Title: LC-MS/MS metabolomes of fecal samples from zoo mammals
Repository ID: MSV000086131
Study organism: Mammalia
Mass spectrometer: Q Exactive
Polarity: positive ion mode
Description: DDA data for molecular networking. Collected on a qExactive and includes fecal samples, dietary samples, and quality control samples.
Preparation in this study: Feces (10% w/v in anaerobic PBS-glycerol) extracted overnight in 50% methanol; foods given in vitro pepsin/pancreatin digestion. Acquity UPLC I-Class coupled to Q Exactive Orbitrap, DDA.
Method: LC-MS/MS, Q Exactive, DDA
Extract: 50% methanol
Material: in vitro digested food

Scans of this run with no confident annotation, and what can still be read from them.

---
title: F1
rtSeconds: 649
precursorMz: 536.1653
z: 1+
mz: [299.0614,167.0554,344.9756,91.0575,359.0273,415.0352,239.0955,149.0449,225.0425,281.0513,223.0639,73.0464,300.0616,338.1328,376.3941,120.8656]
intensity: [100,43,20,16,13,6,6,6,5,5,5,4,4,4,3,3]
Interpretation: Likely siloxane background ion. Confidence 0.95.

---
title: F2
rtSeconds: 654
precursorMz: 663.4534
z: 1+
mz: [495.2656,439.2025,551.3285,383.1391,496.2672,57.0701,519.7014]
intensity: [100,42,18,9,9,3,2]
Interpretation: Likely Tris(2,4-di-tert-butylphenyl)phosphate, CC(C)(C)c1ccc(OP(=O)(Oc2ccc(C(C)(C)C)cc2C(C)(C)C)Oc2ccc(C(C)(C)C)cc2C(C)(C)C)c(C(C)(C)C)c1 (C42H63O4P, [M+H]+). Confidence 0.80.
Annotated peaks: 439.2025 = C26H32O4P+; 495.2656 = C30H40O4P+; 551.3285 = C34H48O4P+
Possible structures for C42H63O4P [M+H]+ (probability): Tris(2,4-di-tert-butylphenyl)phosphate, CC(C)(C)c1ccc(OP(=O)(Oc2ccc(C(C)(C)C)cc2C(C)(C)C)Oc2ccc(C(C)(C)C)cc2C(C)(C)C)c(C(C)(C)C)c1, p=80%; other, p=20%

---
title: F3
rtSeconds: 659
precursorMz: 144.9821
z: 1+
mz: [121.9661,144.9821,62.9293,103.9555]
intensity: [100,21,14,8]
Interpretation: Likely inorganic or metal-containing ion. Confidence 0.80.

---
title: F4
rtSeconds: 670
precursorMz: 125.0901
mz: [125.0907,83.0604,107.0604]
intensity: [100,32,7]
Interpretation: The ion is C6H10N3+. What was isolated is the M+1 isotope of that ion. Confidence 0.95.

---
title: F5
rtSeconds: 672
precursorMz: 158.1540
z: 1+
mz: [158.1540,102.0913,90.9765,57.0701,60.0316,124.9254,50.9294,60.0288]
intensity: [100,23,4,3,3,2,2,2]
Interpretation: Likely formula C9H19NO ([M+H]+, ion C9H20NO+). A better scan would help confirm this. Confidence 0.84.
Annotated peaks: 57.0701 = C4H9+; 102.0913 = C5H12NO+ loss of C4H8; 158.1540 = C9H20NO+ (precursor)
Possible structures for C9H19NO [M+H]+ (probability): N,N-dibutylformamide, CCCCN(C=O)CCCC, p=34%; N-tert-butyl-2,2-dimethylpropanamide, CC(C)(C)NC(=O)C(C)(C)C, p=5%; N-butyl-N-(2-methylpropyl)formamide, CCCCN(C=O)CC(C)C, p=3%; other, p=58%

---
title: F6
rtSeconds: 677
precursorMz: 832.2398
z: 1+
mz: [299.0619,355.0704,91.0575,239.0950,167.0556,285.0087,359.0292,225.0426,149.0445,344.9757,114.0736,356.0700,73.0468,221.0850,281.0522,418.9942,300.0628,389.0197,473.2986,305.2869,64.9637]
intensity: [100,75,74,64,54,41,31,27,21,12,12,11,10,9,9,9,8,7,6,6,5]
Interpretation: Likely siloxane background ion. Confidence 0.95.

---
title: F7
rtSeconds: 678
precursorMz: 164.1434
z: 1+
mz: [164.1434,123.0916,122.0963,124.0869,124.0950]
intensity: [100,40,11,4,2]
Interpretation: Tentative composition C11H18N+. A better scan would help confirm this.

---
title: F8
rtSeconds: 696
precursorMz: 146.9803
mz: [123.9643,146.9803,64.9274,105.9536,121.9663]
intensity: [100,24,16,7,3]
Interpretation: Reads as magnesium adduct ion (MgC2H4N2O2Cl+). Confidence 0.69.

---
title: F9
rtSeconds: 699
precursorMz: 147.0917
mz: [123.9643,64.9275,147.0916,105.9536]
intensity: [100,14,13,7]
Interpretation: Likely inorganic or metal-containing ion. Confidence 0.80.

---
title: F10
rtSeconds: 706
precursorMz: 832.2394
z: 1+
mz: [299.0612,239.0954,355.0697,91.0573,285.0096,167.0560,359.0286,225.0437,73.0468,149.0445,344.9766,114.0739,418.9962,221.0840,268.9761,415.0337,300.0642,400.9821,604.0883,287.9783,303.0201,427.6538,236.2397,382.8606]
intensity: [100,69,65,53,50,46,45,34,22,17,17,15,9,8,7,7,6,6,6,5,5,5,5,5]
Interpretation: Likely siloxane background ion. Confidence 0.95.

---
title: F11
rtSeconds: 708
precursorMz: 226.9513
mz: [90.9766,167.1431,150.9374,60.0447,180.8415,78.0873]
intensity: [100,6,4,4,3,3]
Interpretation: Likely inorganic or metal-containing ion. Confidence 0.65.

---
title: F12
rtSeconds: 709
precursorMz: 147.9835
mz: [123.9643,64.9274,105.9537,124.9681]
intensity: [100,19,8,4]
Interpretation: Likely inorganic or metal-containing ion. Confidence 0.80.

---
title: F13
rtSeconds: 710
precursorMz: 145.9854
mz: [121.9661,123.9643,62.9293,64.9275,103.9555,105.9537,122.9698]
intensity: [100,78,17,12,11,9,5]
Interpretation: Likely inorganic or metal-containing ion. Confidence 0.80.

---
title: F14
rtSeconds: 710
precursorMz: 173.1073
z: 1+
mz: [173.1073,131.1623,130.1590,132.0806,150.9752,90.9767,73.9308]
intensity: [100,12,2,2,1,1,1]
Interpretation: Fragments with one fitting formula: 132.0806 C9H10N+. No formula scored well. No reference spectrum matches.

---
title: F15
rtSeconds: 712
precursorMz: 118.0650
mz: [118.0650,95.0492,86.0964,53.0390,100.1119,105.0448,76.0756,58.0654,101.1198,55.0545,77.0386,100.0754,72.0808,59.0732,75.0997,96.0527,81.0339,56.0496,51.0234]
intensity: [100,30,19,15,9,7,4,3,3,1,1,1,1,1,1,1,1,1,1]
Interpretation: The ion is C8H8N+.

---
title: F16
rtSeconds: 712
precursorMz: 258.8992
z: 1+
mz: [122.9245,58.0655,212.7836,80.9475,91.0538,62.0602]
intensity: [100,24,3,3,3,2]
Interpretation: Likely inorganic or metal-containing ion. A better scan would help confirm this. Confidence 0.78.

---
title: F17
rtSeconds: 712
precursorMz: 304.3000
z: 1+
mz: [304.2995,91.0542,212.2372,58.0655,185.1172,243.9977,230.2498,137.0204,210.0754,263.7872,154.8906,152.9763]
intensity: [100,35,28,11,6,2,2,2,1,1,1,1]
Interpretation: [M]+ of C21H38N; a weak lead is Benzododecinium, CCCCCCCCCCCC[N+](C)(C)Cc1ccccc1 or something close to it. Confidence 0.53.
Annotated peaks: 58.0655 = C3H8N+; 91.0542 = C7H7+; 212.2372 = C14H30N+ loss of C7H8; 304.2995 = C21H38N+ (precursor)
Possible structures for C21H38N [M]+ (probability): Benzododecinium, CCCCCCCCCCCC[N+](C)(C)Cc1ccccc1, p=53%; other, p=47%

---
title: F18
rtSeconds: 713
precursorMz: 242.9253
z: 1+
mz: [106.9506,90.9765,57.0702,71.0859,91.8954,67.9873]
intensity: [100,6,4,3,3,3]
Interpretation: Reads as salt cluster ion (C3HO4F3Na2K+). Confidence 0.97.

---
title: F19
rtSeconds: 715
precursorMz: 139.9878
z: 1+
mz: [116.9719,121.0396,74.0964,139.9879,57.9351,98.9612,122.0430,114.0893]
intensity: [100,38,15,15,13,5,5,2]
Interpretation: Likely inorganic or metal-containing ion. A better scan would help confirm this. Confidence 0.78.
